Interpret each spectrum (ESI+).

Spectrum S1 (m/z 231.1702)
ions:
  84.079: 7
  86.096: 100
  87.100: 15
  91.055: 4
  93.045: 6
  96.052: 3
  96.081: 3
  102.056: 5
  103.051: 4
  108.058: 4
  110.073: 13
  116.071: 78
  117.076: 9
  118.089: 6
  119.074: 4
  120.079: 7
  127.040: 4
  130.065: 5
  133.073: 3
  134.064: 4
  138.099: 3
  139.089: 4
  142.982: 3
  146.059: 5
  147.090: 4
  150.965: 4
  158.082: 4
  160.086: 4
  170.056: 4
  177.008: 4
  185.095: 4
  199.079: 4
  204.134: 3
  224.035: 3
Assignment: Ion C11H23N2O3+, likely [M+H]+ of C11H22N2O3; structure open. Likely class: Carboxylic acids and derivatives. This scan alone may not settle the call. tR 0.7 min.
Peaks: 116.071 C5H10NO2+ | 93.045 C5H5N2+ | 86.096 C5H12N+

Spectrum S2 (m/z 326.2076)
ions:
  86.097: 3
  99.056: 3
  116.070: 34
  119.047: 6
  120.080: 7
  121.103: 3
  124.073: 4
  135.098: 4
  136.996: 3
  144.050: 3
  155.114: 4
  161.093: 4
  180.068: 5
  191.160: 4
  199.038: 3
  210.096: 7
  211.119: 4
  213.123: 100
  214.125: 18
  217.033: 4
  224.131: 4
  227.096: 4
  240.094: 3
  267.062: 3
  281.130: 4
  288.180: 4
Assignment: Ion C16H28N3O4+, likely [M+H]+ of C16H27N3O4; structure open. tR 0.7 min.
Candidates for C16H27N3O4 [M+H]+, with the chance of each: Ile-Pro-Pro, CCC(C)C(N)C(=O)N1CCCC1C(=O)N1CCCC1C(=O)O (0.44) | Leu-Pro-Pro, CC(C)CC(N)C(=O)N1CCCC1C(=O)N1CCCC1C(=O)O (0.12) | other (0.44)
Peaks: 213.123 C10H17N2O3+ | 120.080 C8H10N+ | 116.070 C5H10NO2+

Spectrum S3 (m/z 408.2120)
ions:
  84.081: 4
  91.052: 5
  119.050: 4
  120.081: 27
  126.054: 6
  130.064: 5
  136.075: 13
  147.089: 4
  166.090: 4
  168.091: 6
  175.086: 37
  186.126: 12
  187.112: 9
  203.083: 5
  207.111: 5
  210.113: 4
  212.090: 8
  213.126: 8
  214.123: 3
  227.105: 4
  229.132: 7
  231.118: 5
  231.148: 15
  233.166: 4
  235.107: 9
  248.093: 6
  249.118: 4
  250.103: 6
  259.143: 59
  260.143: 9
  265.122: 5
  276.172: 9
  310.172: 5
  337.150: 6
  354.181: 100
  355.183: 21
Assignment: Losses from the precursor: 3 H2O to 354.181. Small ions: 130.064 C9H8N+, 120.081 C8H10N+. Ranked ion formulas (unconfirmed): C20H30N3O6+ (score 0.15, explains 76%). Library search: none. tR 0.7 min.

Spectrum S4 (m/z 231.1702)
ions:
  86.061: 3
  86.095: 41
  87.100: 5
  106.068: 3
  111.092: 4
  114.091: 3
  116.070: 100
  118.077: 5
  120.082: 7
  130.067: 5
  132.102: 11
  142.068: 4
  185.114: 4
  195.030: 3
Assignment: Ion C11H23N2O3+, likely [M+H]+ of C11H22N2O3; structure open. Likely class: Carboxylic acids and derivatives. tR 0.8 min.
Peaks: 132.102 C6H14NO2+ loss of C5H9NO | 116.070 C5H10NO2+ | 111.092 C6H11N2+

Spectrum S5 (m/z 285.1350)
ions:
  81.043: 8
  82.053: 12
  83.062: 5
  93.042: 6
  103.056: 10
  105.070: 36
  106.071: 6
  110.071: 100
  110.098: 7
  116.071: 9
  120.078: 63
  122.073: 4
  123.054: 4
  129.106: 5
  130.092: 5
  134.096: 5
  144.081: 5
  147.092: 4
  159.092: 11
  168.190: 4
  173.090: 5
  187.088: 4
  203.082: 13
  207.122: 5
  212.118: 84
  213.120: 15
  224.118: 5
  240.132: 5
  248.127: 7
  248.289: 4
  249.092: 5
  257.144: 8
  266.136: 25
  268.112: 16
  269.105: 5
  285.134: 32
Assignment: Ion formula C15H17N4O2+; adduct and structure open. This scan alone may not settle the call. tR 0.8 min.
Candidates, with the chance of each: CYCLO(-HIS-PHE), O=C1NC(Cc2cnc[nH]2)C(=O)NC1Cc1ccccc1 as [M+H]+ (0.44) | Phe-his, NC(Cc1ccccc1)C(=O)NC(Cc1cnc[nH]1)C(=O)O as [M+H-H2O]+ (0.13) | other (0.43)
Peaks: 285.134 C15H17N4O2+ precursor | 224.118 C14H14N3+ loss of CH3NO2 | 212.118 C13H14N3+ loss of C2H3NO2 | 159.092 C10H11N2+ | 144.081 C10H10N+ | 134.096 C9H12N+ | 116.071 C5H10NO2+ | 110.071 C5H8N3+ | 105.070 C8H9+

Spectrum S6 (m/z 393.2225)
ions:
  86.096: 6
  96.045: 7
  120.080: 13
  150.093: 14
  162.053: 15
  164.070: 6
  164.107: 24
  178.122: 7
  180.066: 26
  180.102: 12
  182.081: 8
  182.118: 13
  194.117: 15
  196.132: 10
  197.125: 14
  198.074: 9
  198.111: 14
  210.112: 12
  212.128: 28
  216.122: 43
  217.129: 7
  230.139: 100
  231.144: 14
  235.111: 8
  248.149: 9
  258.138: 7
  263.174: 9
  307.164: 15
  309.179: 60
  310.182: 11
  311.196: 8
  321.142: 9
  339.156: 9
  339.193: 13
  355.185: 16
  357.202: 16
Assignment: Losses from the precursor: 2 H2O to 357.202. Small ions: 164.107 C10H14NO+, 120.080 C8H10N+, 96.045 C5H6NO+, 86.096 C5H12N+. No confident formula. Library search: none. tR 0.8 min.

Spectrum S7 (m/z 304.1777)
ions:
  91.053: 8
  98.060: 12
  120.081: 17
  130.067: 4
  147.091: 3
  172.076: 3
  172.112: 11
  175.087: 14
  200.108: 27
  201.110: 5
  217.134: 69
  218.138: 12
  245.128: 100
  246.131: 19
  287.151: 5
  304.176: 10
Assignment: [M+H]+ of C15H21N5O2; probably N=C(N)NCCCC1NC(=O)C(Cc2ccccc2)NC1=O or a near isomer. tR 0.8 min.
Candidates for C15H21N5O2 [M+H]+, with the chance of each: N=C(N)NCCCC1NC(=O)C(Cc2ccccc2)NC1=O (0.79) | other (0.21)
Peaks: 304.176 C15H22N5O2+ precursor | 287.151 C15H19N4O2+ loss of NH3 | 245.128 C14H17N2O2+ loss of CH5N3 | 217.134 C13H17N2O+ loss of C2H5N3O | 175.087 C10H11N2O+ | 172.112 C12H14N+ | 120.081 C8H10N+ | 98.060 C5H8NO+

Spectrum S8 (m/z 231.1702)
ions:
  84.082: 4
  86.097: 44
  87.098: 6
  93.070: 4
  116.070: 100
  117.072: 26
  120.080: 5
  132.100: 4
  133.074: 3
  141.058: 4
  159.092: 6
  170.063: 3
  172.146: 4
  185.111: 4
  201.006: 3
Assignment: Ion C11H23N2O3+, likely [M+H]+ of C11H22N2O3; structure open. Likely class: Carboxylic acids and derivatives. This scan alone may not settle the call. tR 0.8 min.
Peaks: 120.080 C8H10N+ | 116.070 C5H10NO2+ | 86.097 C5H12N+

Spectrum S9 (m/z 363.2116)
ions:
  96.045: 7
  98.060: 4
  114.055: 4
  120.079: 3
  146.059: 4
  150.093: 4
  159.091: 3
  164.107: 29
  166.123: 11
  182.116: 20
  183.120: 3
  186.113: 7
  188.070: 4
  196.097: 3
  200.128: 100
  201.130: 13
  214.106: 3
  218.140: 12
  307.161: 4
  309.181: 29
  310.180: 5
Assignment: Best ion formula, uncertain: C16H31N2O7+. tR 0.8 min.
Candidates for C16H30N2O7 [M+H]+, with the chance of each: CC(C)C(NC(=O)C(NCC1(O)OCCC(O)C1O)C(C)C)C(=O)O (in silico) (0.17) | other (0.83)
Peaks: 309.181 C16H25N2O4+ loss of 3 H2O | 200.128 C10H18NO3+ | 186.113 C9H16NO3+ | 166.123 C10H16NO+ | 164.107 C10H14NO+ | 146.059 C9H8NO+ | 114.055 C5H8NO2+ | 96.045 C5H6NO+

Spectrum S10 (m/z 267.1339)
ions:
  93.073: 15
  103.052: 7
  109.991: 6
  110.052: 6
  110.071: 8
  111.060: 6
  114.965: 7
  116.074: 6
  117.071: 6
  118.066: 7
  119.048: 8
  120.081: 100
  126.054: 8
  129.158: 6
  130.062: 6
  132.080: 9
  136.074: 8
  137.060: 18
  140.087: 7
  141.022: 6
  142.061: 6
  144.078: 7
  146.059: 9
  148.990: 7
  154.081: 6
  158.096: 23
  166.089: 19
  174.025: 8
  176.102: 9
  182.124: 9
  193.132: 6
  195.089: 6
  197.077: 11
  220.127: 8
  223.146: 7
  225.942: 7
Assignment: Best ion formula, uncertain: C13H19N2O4+. Likely class: Carboxylic acids and derivatives. tR 0.9 min.
Peaks: 193.132 C11H17N2O+ loss of C2H2O3 | 158.096 C11H12N+ | 146.059 C9H8NO+ | 137.060 C8H9O2+ | 132.080 C9H10N+ | 126.054 C6H8NO2+ | 120.081 C8H10N+

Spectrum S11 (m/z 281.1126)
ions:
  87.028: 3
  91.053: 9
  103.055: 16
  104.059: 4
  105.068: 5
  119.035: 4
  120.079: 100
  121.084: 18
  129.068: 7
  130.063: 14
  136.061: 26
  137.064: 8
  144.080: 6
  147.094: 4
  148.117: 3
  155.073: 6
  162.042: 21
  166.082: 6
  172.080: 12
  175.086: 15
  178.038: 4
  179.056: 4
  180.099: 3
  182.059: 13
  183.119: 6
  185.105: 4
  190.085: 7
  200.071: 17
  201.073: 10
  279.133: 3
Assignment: Small ions: 144.080 C10H10N+, 136.061 C5H6N5+. No confident formula. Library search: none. tR 0.9 min.

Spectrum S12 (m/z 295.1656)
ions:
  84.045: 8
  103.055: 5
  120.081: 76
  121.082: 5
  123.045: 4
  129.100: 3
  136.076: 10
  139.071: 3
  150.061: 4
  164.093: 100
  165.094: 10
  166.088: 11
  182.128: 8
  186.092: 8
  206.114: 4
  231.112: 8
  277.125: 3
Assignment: Best ion formula, uncertain: C15H23N2O4+. Likely class: Carboxylic acids and derivatives. This scan alone may not settle the call. tR 0.9 min.
Candidates for C15H22N2O4 [M+H]+, with the chance of each: 2-(6-aminohexanoylamino)-3-(4-hydroxyphenyl)propanoic acid, NCCCCCC(=O)NC(Cc1ccc(O)cc1)C(=O)O (0.09) | H-Leu-Tyr-OH, CC(C)CC(N)C(=O)NC(Cc1ccc(O)cc1)C(=O)O (0.08) | other (0.83)
Peaks: 231.112 C13H15N2O2+ loss of C2H8O2 | 164.093 C9H12N2O+• | 136.076 C8H10NO+ | 120.081 C8H10N+

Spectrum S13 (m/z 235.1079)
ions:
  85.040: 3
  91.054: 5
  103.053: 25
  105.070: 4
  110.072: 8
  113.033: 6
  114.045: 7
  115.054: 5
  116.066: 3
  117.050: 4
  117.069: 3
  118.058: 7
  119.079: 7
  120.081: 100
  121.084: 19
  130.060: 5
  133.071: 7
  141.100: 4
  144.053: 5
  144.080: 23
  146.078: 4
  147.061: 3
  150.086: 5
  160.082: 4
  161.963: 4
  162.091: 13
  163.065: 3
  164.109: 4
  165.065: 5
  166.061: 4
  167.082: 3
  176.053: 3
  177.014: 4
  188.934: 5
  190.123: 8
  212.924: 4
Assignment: Best ion formula, uncertain: C12H15N2O3+. This spectrum alone may not be enough to confirm it. tR 1.0 min.
Candidates for C12H14N2O3 [M+H]+, with the chance of each: CYCLO(-PHE-SER), O=C1NC(Cc2ccccc2)C(=O)NC1CO (0.27) | 6-benzyl-3-hydroxy-3-methylpiperazine-2,5-dione, CC1(O)NC(=O)C(Cc2ccccc2)NC1=O (0.04) | other (0.69)
Peaks: 165.065 C8H9N2O2+ loss of C4H6O | 162.091 C10H12NO+ loss of C2H3NO2 | 144.080 C10H10N+ loss of C2H5NO3 | 120.081 C8H10N+ | 115.054 C9H7+ | 105.070 C8H9+ | 103.053 C8H7+ | 91.054 C7H7+

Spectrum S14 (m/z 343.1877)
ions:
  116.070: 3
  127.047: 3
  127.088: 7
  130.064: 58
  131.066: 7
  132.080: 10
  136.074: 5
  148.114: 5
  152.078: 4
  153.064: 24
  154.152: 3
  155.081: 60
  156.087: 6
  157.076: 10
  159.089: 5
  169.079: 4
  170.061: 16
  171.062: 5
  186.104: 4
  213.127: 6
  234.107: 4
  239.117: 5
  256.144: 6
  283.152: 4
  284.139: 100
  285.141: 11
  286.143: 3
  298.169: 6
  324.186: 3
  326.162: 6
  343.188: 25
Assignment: Tentatively NC(N)=NCCCC1NC(=O)C(Cc2c[nH]c3ccccc23)NC1=O or a related isomer (C17H22N6O2, [M+H]+). tR 1.0 min.
Candidates for C17H22N6O2 [M+H]+, with the chance of each: NC(N)=NCCCC1NC(=O)C(Cc2c[nH]c3ccccc23)NC1=O (0.52) | other (0.48)
Peaks: 343.188 C17H23N6O2+ precursor | 284.139 C16H18N3O2+ loss of CH5N3 | 256.144 C15H18N3O+ loss of C2H5N3O | 239.117 C15H15N2O+ | 157.076 C10H9N2+ | 155.081 C7H11N2O2+ | 153.064 C5H7N5O+• | 132.080 C9H10N+ | 130.064 C9H8N+

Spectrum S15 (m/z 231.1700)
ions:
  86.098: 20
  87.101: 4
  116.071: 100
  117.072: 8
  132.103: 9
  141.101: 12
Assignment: Ion C11H23N2O3+, likely [M+H]+ of C11H22N2O3; structure open. Likely class: Carboxylic acids and derivatives. This scan alone may not settle the call. tR 1.0 min.
Peaks: 141.101 C7H13N2O+ loss of C4H10O2 | 116.071 C5H10NO2+

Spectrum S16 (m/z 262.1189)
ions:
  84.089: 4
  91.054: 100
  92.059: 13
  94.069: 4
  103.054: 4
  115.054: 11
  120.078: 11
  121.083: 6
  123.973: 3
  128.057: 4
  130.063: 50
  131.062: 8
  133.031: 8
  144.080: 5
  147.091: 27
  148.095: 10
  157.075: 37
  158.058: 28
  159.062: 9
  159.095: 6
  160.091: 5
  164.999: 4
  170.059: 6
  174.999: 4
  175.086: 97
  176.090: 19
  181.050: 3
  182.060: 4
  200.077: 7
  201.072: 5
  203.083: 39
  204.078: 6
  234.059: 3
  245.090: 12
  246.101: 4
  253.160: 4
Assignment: Small ions: 157.075 C10H9N2+, 147.091 C9H11N2+, 144.080 C10H10N+, 115.054 C9H7+, 91.054 C7H7+. No confident formula. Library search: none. tR 1.1 min.

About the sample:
Source: Mus musculus
Mass spectrometer: impact
Study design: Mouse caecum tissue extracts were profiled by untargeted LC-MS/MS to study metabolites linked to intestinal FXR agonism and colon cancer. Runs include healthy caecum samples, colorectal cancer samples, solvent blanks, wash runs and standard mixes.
Extract: methanol-water (1:1)
Material: caecum tissue
Method: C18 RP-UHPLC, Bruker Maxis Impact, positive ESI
Health: healthy
Data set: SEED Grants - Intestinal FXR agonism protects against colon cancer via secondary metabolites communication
